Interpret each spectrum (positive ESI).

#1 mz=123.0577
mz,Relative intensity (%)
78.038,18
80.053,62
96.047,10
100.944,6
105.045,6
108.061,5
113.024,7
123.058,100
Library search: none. No formula scored well. Precursor loses HCN to 96.047. Elutes at 95 s.

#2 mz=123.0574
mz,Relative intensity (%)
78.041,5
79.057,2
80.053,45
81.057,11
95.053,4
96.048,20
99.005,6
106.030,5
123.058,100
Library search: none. No formula scored well. Precursor loses NH3 to 106.030, HCN to 96.048, HNCO to 80.053. Elutes at 96 s.

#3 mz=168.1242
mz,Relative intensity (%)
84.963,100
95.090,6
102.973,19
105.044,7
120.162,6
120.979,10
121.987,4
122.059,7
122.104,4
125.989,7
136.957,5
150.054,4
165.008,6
Likely inorganic or metal-containing ion. Elutes at 97 s.

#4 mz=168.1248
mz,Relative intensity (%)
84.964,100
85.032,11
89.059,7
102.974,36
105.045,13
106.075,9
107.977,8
Tentative composition C6H18NO4+. A better scan would help confirm this. Much of the strong signal is not assigned to this ion. Elutes at 98 s.

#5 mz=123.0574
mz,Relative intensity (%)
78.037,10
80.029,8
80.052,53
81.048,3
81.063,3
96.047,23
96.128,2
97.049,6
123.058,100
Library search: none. No formula scored well. Precursor loses HCN to 96.047, HNCO to 80.052, CH3NO to 78.037. Elutes at 98 s.

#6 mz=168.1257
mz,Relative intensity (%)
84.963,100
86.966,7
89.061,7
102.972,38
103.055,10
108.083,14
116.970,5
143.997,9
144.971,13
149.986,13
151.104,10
Likely inorganic or metal-containing ion. Elutes at 99 s.

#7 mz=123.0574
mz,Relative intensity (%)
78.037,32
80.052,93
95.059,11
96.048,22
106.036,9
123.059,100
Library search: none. No formula scored well. Precursor loses HCN to 96.048, HNCO to 80.052, CH3NO to 78.037. Elutes at 99 s.

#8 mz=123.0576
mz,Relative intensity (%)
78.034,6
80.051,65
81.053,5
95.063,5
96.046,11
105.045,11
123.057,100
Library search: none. No formula scored well. Precursor loses HCN to 96.046, HNCO to 80.051. By mass alone: 96.046 C5H6NO+, 78.034 C5H4N+. Elutes at 100 s.

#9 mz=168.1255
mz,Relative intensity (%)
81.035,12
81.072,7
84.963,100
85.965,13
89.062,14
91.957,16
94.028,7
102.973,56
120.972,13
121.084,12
Likely inorganic or metal-containing ion. A better scan would help confirm this. Elutes at 101 s.

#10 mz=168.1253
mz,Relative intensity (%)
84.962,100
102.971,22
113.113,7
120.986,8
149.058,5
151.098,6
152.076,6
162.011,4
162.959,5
Likely inorganic or metal-containing ion. Elutes at 102 s.

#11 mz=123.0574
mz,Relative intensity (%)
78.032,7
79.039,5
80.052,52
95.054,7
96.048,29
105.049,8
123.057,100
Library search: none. No formula scored well. Precursor loses HCN to 96.048, HNCO to 80.052. Elutes at 103 s.

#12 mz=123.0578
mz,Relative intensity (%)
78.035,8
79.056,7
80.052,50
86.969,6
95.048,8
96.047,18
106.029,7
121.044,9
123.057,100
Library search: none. No formula scored well. Precursor loses HCN to 96.047, HNCO to 80.052. By mass alone: 78.035 C5H4N+. Elutes at 106 s.

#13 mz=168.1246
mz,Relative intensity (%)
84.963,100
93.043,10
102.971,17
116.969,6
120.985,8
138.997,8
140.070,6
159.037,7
Likely inorganic or metal-containing ion. Elutes at 107 s.

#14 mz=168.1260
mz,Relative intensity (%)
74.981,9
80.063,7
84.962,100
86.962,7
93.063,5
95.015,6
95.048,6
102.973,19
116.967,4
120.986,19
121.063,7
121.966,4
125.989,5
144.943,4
Likely inorganic or metal-containing ion. Elutes at 110 s.

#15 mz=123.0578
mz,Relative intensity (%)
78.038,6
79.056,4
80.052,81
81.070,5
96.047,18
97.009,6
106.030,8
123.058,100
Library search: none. No formula scored well. Precursor loses HCN to 96.047, HNCO to 80.052. By mass alone: 79.056 C6H7+. Elutes at 111 s.

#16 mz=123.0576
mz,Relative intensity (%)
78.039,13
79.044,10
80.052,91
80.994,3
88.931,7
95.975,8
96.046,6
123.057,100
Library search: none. No formula scored well. Precursor loses HNCO to 80.052. By mass alone: 96.046 C5H6NO+. Elutes at 112 s.

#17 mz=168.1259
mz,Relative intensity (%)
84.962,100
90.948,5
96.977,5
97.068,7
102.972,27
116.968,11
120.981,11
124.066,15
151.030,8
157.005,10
Likely inorganic or metal-containing ion. Elutes at 114 s.

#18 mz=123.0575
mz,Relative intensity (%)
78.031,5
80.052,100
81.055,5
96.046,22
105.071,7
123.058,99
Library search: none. No formula scored well. Precursor loses HCN to 96.046, HNCO to 80.052. By mass alone: 96.046 C5H6NO+. Elutes at 114 s.

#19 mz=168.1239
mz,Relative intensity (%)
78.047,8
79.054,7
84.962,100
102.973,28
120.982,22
Ion formula C6H18NO4+; adduct and structure open. A better scan would help confirm this. Much of the strong signal is not assigned to this ion. Elutes at 116 s.

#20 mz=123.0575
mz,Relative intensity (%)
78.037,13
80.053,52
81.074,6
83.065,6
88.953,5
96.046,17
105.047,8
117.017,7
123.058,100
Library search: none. No formula scored well. Precursor loses H2O to 105.047, HCN to 96.046, HNCO to 80.053, CH3NO to 78.037. Elutes at 118 s.

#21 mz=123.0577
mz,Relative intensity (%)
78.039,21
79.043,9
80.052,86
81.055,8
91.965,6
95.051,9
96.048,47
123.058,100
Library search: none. No formula scored well. Precursor loses HCN to 96.048, HNCO to 80.052. By mass alone: 95.051 C6H7O+. Elutes at 119 s.

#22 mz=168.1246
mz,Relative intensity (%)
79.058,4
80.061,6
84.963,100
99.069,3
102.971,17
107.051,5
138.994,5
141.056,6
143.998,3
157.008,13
Likely formula C6H14O4 ([M+NH4]+, ion C6H18NO4+). Much of the strong signal is not assigned to this ion. Elutes at 119 s.

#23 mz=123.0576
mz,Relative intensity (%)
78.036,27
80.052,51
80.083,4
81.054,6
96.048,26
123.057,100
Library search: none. No formula scored well. Precursor loses HNCO to 80.052, CH3NO to 78.036. Elutes at 122 s.

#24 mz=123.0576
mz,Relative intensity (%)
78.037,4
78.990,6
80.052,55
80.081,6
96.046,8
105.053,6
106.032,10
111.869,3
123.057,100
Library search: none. No formula scored well. Precursor loses NH3 to 106.032, HCN to 96.046, HNCO to 80.052. By mass alone: 96.046 C5H6NO+. Elutes at 123 s.

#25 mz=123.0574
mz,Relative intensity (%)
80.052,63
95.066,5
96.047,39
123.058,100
Tentative composition C3H11N2OS+. May be an in-source fragment. Elutes at 129 s.

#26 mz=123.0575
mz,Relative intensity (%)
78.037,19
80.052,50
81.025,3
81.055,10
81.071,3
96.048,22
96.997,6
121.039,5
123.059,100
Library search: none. No formula scored well. Precursor loses HCN to 96.048, HNCO to 80.052, CH3NO to 78.037. Elutes at 132 s.

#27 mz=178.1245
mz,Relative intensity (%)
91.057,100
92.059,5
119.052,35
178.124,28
Tentative composition C11H16NO+. A better scan would help confirm this. Much of the strong signal is not assigned to this ion. Elutes at 132 s.

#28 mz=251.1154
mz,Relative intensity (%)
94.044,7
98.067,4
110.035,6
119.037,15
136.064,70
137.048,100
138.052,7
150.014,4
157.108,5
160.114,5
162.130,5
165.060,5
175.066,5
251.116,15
Tentative composition C11H15N4O3+. Elutes at 133 s.
Peak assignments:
  251.116 C11H15N4O3+ (precursor)
  110.035 C4H4N3O+
Chance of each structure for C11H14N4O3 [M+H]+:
  Aristeromycin M, CC1CC(n2cnc3c(=O)[nH]cnc32)C(O)C1O (0.09)
  O=c1[nH]cnc2c1ncn2CC1CCC(CO)O1 (0.07)
  something else (0.84)

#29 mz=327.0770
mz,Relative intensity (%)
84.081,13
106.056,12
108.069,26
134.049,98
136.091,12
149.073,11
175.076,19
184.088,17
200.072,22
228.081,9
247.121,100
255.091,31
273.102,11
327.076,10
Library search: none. Tentative formulas, best first: C12H15N4O5S+ (score 0.09, explains 77%). Precursor loses SO3 to 247.121. By mass alone: 84.081 C5H10N+. Elutes at 138 s.

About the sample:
Sample origin: Mus musculus
MS platform: maXis
Health: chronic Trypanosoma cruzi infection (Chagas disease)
Material: heart tissue
Study: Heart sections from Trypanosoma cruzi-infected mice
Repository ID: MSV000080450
